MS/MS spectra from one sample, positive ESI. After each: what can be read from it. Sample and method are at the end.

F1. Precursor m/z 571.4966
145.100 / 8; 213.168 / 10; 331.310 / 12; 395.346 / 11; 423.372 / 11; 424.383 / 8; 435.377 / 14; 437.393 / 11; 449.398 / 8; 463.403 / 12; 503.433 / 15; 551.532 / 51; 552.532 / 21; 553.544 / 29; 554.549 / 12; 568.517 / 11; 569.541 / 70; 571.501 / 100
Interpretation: Mass differences fit C5H8 to 503.433. Formula: undetermined. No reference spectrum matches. Observed at 841 s.

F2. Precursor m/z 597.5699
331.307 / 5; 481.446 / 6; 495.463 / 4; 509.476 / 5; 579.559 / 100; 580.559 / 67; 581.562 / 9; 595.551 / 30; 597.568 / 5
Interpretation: Reads as inorganic or metal-containing ion. Estimated probability 0.80. Observed at 824 s.

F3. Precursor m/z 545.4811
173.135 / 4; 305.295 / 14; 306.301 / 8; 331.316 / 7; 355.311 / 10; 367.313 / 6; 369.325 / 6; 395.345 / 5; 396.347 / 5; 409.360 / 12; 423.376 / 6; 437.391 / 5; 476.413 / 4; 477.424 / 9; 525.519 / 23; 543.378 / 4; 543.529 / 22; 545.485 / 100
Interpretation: Formula: undetermined. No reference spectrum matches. Observed at 799 s.

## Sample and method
Species: Tunicata
Mass spectrometer: Bruker Maxis qTOF
Preparation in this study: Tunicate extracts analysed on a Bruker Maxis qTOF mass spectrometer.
Method: Bruker Maxis qTOF
Material: tunicate extract
Setting: South Africa marine collection
Study: South African Tunicate Collection
Tags: Tunicates
MassIVE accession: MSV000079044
